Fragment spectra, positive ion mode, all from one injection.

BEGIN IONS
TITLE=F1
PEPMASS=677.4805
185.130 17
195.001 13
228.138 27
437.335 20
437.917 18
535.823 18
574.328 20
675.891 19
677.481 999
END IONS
Best ion formula, uncertain: C34H70NaO11+. Another ion of the same compound would help confirm this. Observed at 406 s.

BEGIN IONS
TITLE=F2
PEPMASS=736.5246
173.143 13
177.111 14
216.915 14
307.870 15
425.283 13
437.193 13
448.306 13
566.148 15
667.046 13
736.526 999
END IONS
Best ion formula, uncertain: C42H75NO7P+. This scan alone may not settle the call. Observed at 418 s.

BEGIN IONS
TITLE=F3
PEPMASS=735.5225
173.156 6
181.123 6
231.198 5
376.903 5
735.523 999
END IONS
Best ion formula, uncertain: C37H76NaO12+. Another ion of the same compound would help confirm this. Observed at 419 s.

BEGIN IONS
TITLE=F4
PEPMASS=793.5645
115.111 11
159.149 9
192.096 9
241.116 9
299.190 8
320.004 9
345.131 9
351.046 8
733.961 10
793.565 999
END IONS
Best ion formula, uncertain: C40H82NaO13+. Another ion of the same compound would help confirm this. Observed at 435 s.

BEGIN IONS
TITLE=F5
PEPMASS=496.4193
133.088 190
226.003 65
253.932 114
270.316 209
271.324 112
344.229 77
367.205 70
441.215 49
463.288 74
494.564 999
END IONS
Best ion formula, uncertain: C26H58NO7+. This scan alone may not settle the call. Much of the strong signal is not assigned to this ion. Observed at 435 s.

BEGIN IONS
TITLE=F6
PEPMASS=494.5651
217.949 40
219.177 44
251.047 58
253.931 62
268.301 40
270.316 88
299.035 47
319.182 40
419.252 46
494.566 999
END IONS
Tentatively Dihexadecyldimethylammonium, CCCCCCCCCCCCCCCC[N+](C)(C)CCCCCCCCCCCCCCCC or a related isomer (C34H72N, [M]+). Observed at 437 s.

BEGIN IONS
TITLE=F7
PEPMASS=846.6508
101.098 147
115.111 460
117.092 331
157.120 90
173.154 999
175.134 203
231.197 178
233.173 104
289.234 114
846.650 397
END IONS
Likely formula C43H88O14 ([M+NH4]+, ion C43H92NO14+). Class: Organooxygen compounds. This scan alone may not settle the call. Observed at 443 s.
Possible structures for C43H88O14 [M+NH4]+ (probability): CCCCOCC(C)OCC(C)OCC(C)OCC(C)OCC(C)OCC(C)OCC(C)OCC(C)OCC(C)OCC(C)OCC(C)OCC(C)OCC(C)O (in silico), p=0.12; CCCCOC(C)COC(C)COC(C)COC(C)COC(C)COC(C)COC(C)COC(C)COC(C)COC(C)COC(C)COC(C)COC(C)CO, p=0.07; something else, p=0.81
Peaks: 846.650 C43H92NO14+ (precursor); 231.197 C16H25N+•; 117.092 C6H13O2+; 115.111 C7H15O+

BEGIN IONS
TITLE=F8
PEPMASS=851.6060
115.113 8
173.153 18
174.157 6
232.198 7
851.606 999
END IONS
Best ion formula, uncertain: C43H88NaO14+. Another ion of the same compound would help confirm this. Observed at 446 s.

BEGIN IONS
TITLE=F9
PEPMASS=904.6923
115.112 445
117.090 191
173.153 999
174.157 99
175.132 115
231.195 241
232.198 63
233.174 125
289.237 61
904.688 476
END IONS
Best ion formula, uncertain: C46H98NO15+. Observed at 456 s.
Possible structures for C46H94O15 [M+NH4]+ (probability): CCCCOCC(C)OCC(C)OCC(C)OCC(C)OCC(C)OCC(C)OCC(C)OCC(C)OCC(C)OCC(C)OCC(C)OCC(C)OCC(C)OCC(C)O, p=0.43; CCCCOC(C)COC(C)COC(C)COC(C)COC(C)COC(C)COC(C)COC(C)COC(C)COC(C)COC(C)COC(C)COC(C)COC(C)CO, p=0.09; something else, p=0.48
Peaks: 904.688 C46H98NO15+ (precursor); 289.237 C16H33O4+; 233.174 C12H25O4+; 231.195 C13H27O3+; 117.090 C6H13O2+; 115.112 C7H15O+

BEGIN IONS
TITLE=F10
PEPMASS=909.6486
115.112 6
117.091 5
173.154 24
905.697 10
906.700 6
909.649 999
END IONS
Best ion formula, uncertain: C46H94NaO15+. Class: Organooxygen compounds. Another ion of the same compound would help confirm this. Observed at 458 s.
Peaks: 909.649 C46H94NaO15+ (precursor); 117.091 C6H13O2+; 115.112 C7H15O+

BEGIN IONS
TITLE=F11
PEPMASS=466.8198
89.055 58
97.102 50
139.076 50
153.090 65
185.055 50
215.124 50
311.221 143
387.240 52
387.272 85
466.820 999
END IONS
Low-mass fragments fit 139.076 C8H11O2+, 97.102 C7H13+. No formula scored well. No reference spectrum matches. Observed at 460 s.

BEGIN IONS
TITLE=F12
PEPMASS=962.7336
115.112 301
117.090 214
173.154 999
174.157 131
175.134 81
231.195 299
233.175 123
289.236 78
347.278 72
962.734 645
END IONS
Best ion formula, uncertain: C49H104NO16+. Observed at 467 s.
Possible structures for C49H100O16 [M+NH4]+ (probability): CCCCOCC(C)OCC(C)OCC(C)OCC(C)OCC(C)OCC(C)OCC(C)OCC(C)OCC(C)OCC(C)OCC(C)OCC(C)OCC(C)OCC(C)OCC(C)O (in silico), p=0.13; something else, p=0.87
Peaks: 962.734 C49H104NO16+ (precursor); 347.278 C19H39O5+; 289.236 C16H33O4+; 233.175 C12H25O4+; 231.195 C13H27O3+; 117.090 C6H13O2+; 115.112 C7H15O+

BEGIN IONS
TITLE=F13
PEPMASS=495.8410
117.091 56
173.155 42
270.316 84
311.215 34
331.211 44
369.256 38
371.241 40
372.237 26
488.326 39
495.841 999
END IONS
Low-mass fragments fit 117.091 C6H13O2+. No formula scored well. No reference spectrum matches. Observed at 468 s.

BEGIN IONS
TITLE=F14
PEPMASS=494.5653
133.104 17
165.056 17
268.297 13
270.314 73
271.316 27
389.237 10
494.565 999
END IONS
Best ion formula, uncertain: C34H72N+. This scan alone may not settle the call. Observed at 474 s.

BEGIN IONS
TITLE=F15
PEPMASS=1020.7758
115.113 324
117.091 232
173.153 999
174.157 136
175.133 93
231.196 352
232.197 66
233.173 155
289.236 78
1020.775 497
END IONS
Best ion formula, uncertain: C52H110NO17+. Observed at 479 s.
Possible structures for C52H106O17 [M+NH4]+ (probability): CCCCOCC(C)OCC(C)OCC(C)OCC(C)OCC(C)OCC(C)OCC(C)OCC(C)OCC(C)OCC(C)OCC(C)OCC(C)OCC(C)OCC(C)OCC(C)OCC(C)O, p=0.48; something else, p=0.52
Peaks: 1020.775 C52H110NO17+ (precursor); 289.236 C16H33O4+; 231.196 C13H27O3+; 117.091 C6H13O2+; 115.113 C7H15O+

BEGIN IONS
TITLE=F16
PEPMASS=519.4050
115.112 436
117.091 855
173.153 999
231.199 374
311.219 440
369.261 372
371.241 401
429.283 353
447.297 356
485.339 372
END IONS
Best ion formula, uncertain: C32H55O5+. This scan alone may not settle the call. Much of the strong signal is not assigned to this ion. Observed at 481 s.

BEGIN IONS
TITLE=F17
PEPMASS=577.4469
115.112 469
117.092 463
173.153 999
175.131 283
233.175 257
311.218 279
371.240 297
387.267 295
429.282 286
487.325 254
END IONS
Best ion formula, uncertain: C35H61O6+. This scan alone may not settle the call. Observed at 498 s.

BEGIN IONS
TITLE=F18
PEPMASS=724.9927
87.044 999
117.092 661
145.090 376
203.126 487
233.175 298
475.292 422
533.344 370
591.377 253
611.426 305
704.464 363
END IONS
Low-mass fragments fit 117.092 C6H13O2+, 87.044 C4H7O2+. No formula scored well. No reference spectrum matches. Observed at 507 s.

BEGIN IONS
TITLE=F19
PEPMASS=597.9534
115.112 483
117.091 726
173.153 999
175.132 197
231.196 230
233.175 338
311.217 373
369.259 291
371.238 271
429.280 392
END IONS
Low-mass fragments fit 117.091 C6H13O2+, 115.112 C7H15O+. No formula scored well. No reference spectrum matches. Observed at 508 s.

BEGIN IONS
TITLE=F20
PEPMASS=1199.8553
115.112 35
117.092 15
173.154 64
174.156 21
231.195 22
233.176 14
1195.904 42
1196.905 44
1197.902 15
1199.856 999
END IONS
Low-mass fragments fit 115.112 C7H15O+. No formula scored well. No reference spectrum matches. Observed at 510 s.

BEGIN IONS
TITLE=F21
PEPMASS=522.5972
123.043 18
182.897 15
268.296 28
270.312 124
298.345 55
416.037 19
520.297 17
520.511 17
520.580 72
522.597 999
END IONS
Composition C36H76N+; not identified further. Observed at 514 s.

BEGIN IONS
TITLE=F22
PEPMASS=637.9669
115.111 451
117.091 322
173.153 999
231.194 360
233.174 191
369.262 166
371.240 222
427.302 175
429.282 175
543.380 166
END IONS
Low-mass fragments fit 117.091 C6H13O2+. No formula scored well. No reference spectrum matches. Observed at 517 s.

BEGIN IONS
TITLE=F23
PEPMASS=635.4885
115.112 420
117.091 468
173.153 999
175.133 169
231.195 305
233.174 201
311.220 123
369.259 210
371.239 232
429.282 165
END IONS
Best ion formula, uncertain: C38H67O7+. This scan alone may not settle the call. Observed at 518 s.
Peaks: 233.174 C12H25O4+; 231.195 C13H27O3+; 117.091 C6H13O2+; 115.112 C7H15O+

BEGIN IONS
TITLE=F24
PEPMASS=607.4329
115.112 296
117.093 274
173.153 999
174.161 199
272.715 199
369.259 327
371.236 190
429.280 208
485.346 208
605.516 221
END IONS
Low-mass fragments fit 115.112 C7H15O+. No formula scored well. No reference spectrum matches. Observed at 524 s.

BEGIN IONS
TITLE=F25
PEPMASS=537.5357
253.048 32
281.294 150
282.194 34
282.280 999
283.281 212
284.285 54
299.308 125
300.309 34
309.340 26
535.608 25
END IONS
Best ion formula, uncertain: C34H69N2O2+. This scan alone may not settle the call. Observed at 524 s.
Possible structures for C34H68N2O2 [M+H]+ (probability): N-[2-(hexadecanoylamino)ethyl]hexadecanamide, CCCCCCCCCCCCCCCC(=O)NCCNC(=O)CCCCCCCCCCCCCCC, p=0.25; 2-hexyl-N-[2-(2-hexyldecanoylamino)ethyl]decanamide, CCCCCCCCC(CCCCCC)C(=O)NCCNC(=O)C(CCCCCC)CCCCCCCC, p=0.03; something else, p=0.72
Peaks: 282.280 C18H36NO+; 281.294 C18H37N2+

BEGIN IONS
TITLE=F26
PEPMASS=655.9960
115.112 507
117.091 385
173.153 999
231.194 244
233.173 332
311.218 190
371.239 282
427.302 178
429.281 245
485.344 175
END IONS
Low-mass fragments fit 117.091 C6H13O2+, 115.112 C7H15O+. No formula scored well. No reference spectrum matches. Observed at 530 s.

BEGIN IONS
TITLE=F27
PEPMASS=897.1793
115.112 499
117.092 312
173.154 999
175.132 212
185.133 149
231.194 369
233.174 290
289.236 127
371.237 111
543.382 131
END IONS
Low-mass fragments fit 117.092 C6H13O2+. No formula scored well. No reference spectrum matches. Observed at 533 s.

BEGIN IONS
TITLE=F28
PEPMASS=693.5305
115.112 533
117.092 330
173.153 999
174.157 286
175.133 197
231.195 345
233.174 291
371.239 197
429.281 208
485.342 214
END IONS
Low-mass fragments fit 117.092 C6H13O2+, 115.112 C7H15O+. No formula scored well. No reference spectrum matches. Observed at 535 s.

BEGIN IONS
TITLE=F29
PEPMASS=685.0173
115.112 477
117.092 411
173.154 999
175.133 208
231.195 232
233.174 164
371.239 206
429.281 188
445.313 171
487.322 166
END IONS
Low-mass fragments fit 117.092 C6H13O2+, 115.112 C7H15O+. No formula scored well. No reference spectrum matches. Observed at 537 s.

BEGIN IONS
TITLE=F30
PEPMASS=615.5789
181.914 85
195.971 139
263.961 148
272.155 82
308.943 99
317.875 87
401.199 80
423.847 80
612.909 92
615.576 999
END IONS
Best ion formula, uncertain: C38H76N2NaO2+. Another ion of the same compound would help confirm this. Observed at 541 s.

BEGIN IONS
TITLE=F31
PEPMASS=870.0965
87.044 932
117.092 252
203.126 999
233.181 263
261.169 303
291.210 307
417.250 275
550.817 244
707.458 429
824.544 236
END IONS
Low-mass fragments fit 117.092 C6H13O2+, 87.044 C4H7O2+. No formula scored well. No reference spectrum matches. Observed at 543 s.

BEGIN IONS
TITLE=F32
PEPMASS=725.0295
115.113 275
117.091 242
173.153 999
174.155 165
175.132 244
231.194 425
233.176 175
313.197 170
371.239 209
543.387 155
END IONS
Low-mass fragments fit 115.113 C7H15O+. No formula scored well. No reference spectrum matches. Observed at 544 s.

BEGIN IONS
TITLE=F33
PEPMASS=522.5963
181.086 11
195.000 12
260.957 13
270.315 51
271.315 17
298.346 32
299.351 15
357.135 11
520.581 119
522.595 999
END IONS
Composition C36H76N+; not identified further. Observed at 546 s.

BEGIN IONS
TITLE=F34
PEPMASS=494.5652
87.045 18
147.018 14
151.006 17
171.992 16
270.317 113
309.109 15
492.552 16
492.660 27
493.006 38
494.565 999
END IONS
Best ion formula, uncertain: C34H72N+. Observed at 549 s.

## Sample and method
Sample origin: Homo sapiens
Acquired on: maXis
Time: lab visit
Clinical group: transplant recipients, chronic illness
Extract: methanol 100%
Method: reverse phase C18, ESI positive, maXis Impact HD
Material: axilla skin swab
Treatment: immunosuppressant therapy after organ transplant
Side: Left
Title: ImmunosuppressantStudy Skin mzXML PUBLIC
